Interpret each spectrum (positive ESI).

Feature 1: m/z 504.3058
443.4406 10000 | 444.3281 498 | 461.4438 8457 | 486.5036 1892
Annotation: Ion formula C23H48NNaO7P+; adduct and structure open. This scan alone may not settle the call. Much of the strong signal is not assigned to this ion. RT 1517 s.

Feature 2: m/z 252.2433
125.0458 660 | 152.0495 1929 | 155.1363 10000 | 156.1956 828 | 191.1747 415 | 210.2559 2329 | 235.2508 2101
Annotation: Ion formula C15H30N3+; adduct and structure open. This scan alone may not settle the call. Much of the strong signal is not assigned to this ion. RT 1517 s.

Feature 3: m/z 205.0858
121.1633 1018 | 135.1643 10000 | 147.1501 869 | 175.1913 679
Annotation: Ion formula probably C12H13O3+. This scan alone may not settle the call. Much of the strong signal is not assigned to this ion. RT 1521 s.

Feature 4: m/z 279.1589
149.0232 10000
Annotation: Tentatively Dibutyl phthalate, CCCCOC(=O)c1ccccc1C(=O)OCCCC or a related isomer (C16H22O4, [M+H]+). RT 1522 s.
Peak formulas, by exact mass: 149.0232 C8H5O3+
Possible structures for C16H22O4 [M+H]+ (probability): Dibutyl phthalate, CCCCOC(=O)c1ccccc1C(=O)OCCCC 0.51; Diisobutyl phthalate, CC(C)COC(=O)c1ccccc1C(=O)OCC(C)C 0.07; MEHP, CCCCC(CC)COC(=O)c1ccccc1C(=O)O 0.05; not listed 0.37

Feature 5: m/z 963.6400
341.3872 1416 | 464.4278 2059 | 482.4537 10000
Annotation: A weak lead: LPE 18:0, C23H48NO7P, [2M+H]+. This ion alone may not settle the call. RT 1526 s.
Peak formulas, by exact mass: 482.4537 C30H60NO3+; 341.3872 C22H49N2+

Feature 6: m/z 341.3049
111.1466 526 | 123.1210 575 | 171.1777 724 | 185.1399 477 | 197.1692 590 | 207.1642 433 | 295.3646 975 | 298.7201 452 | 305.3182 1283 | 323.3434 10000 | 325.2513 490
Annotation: Ion formula C21H41O3+; adduct and structure open. This scan alone may not settle the call. Much of the strong signal is not assigned to this ion. RT 1527 s.

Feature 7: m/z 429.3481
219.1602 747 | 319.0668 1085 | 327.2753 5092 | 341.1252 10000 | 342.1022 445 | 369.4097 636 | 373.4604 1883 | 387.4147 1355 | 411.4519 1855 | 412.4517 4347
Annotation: Ion formula probably C27H45N2O2+. This scan alone may not settle the call. RT 1533 s.

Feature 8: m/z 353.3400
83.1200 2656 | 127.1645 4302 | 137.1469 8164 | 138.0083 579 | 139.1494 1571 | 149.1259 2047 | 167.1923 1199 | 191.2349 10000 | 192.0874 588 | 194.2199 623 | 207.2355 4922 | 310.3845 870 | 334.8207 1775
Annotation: Ion formula C23H45O2+; adduct and structure open. This scan alone may not settle the call. Much of the strong signal is not assigned to this ion. RT 1535 s.

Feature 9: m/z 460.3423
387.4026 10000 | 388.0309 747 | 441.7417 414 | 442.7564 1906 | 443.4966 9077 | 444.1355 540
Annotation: Ion formula C28H46NO4+; adduct and structure open. This scan alone may not settle the call. Much of the strong signal is not assigned to this ion. RT 1542 s.

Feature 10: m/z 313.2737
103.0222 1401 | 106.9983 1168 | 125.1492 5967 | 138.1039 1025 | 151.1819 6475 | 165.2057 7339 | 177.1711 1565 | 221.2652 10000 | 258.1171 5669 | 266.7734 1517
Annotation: Ion formula C19H37O3+; adduct and structure open. This scan alone may not settle the call. Much of the strong signal is not assigned to this ion. RT 1548 s.

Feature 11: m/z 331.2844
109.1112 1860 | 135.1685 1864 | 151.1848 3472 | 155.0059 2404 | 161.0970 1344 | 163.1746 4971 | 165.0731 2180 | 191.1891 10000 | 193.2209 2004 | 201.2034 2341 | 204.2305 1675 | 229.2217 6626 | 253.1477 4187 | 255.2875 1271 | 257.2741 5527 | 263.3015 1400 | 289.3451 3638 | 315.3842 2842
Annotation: Ion formula probably C19H39O4+. This scan alone may not settle the call. Much of the strong signal is not assigned to this ion. RT 1550 s.

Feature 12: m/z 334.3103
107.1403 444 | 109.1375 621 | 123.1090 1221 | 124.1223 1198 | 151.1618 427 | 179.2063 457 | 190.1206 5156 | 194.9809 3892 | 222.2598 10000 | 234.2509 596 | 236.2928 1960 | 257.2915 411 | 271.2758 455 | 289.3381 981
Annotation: Ion formula C22H40NO+; adduct and structure open. This scan alone may not settle the call. Much of the strong signal is not assigned to this ion. RT 1562 s.

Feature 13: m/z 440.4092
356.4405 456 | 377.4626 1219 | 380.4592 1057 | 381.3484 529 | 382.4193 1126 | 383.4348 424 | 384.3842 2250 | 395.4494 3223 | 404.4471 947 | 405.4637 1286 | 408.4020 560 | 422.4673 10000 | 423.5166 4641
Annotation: Ion formula probably C27H54NO3+. This scan alone may not settle the call. Much of the strong signal is not assigned to this ion. RT 1568 s.

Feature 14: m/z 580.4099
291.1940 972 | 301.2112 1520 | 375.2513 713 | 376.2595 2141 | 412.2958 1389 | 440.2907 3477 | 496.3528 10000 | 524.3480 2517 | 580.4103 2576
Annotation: Ion formula probably C35H54N3O4+. RT 1577 s.
Peak formulas, by exact mass: 580.4103 C35H54N3O4+ precursor; 524.3480 C31H46N3O4+ (C4H8 lost); 496.3528 C30H46N3O3+ (C5H8O lost); 440.2907 C26H38N3O3+; 412.2958 C25H38N3O2+; 376.2595 C21H34N3O3+; 375.2513 C23H35O4+; 301.2112 C15H29N2O4+

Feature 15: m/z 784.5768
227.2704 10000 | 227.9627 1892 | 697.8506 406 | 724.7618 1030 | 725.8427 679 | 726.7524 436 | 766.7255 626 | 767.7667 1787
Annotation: Ion formula C40H82NO13+; adduct and structure open. This scan alone may not settle the call. Much of the strong signal is not assigned to this ion. RT 1580 s.

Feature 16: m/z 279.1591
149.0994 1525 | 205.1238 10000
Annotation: Ion C16H23O4+, likely [M+H]+ of C16H22O4; structure open. RT 1585 s.
Peak formulas, by exact mass: 205.1238 C13H17O2+ (C3H6O2 lost)

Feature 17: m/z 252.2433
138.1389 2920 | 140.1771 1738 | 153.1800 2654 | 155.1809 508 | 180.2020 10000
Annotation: Ion formula C15H30N3+; adduct and structure open. This scan alone may not settle the call. Much of the strong signal is not assigned to this ion. RT 1585 s.

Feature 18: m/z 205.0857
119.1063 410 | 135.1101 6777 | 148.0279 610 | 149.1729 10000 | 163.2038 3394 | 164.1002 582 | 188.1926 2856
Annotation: Ion formula probably C12H13O3+. This scan alone may not settle the call. Much of the strong signal is not assigned to this ion. RT 1586 s.

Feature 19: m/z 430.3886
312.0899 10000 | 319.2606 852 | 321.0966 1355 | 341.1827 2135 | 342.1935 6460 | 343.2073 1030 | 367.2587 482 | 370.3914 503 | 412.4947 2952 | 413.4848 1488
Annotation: Ion formula probably C25H52NO4+. This scan alone may not settle the call. Much of the strong signal is not assigned to this ion. RT 1590 s.

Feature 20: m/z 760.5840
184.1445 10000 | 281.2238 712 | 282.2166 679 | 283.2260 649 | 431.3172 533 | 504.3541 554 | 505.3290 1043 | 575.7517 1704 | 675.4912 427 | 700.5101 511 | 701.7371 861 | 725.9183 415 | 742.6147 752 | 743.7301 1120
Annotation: Ion formula probably C42H83NO8P+. RT 1595 s.
Peak formulas, by exact mass: 675.4912 C37H72O8P+ (C5H11N lost); 505.3290 C26H50O7P+; 283.2260 C17H31O3+; 281.2238 C14H34O3P+

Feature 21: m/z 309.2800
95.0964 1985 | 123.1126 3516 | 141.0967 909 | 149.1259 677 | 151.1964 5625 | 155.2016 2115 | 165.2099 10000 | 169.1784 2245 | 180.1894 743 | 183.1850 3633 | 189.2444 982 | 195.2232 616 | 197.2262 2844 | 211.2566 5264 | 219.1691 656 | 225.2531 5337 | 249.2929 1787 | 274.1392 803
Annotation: Ion formula C20H37O2+; adduct and structure open. This scan alone may not settle the call. Much of the strong signal is not assigned to this ion. RT 1598 s.

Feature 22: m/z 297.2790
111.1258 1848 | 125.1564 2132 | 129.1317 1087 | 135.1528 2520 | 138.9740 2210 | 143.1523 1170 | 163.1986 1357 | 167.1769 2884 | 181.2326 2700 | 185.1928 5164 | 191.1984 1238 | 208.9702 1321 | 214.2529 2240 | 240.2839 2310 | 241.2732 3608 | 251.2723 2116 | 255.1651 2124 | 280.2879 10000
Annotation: Ion formula C19H37O2+; adduct and structure open. This scan alone may not settle the call. RT 1600 s.

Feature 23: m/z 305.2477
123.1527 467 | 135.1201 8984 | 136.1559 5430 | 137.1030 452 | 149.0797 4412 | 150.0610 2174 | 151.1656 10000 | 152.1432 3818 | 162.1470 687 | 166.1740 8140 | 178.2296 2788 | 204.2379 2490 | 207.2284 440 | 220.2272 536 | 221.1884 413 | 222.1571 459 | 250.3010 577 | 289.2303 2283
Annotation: Ion formula C20H33O2+; adduct and structure open. This scan alone may not settle the call. Much of the strong signal is not assigned to this ion. RT 1601 s.

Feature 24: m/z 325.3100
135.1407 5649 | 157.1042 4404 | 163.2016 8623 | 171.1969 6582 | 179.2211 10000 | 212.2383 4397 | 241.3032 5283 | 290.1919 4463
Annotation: Ion formula C21H41O2+; adduct and structure open. This scan alone may not settle the call. Much of the strong signal is not assigned to this ion. RT 1604 s.

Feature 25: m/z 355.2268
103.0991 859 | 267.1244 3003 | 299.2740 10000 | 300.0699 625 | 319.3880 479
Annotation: Ion formula probably C23H31O3+. This scan alone may not settle the call. Much of the strong signal is not assigned to this ion. RT 1613 s.

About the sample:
Organism: Homo sapiens
Mass spectrometer: LTQ Orbitrap Velos
Treatment: mock infection
Material: primary human airway epithelial cells
Method: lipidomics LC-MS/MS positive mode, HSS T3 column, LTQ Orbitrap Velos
Time: 12 h
Title: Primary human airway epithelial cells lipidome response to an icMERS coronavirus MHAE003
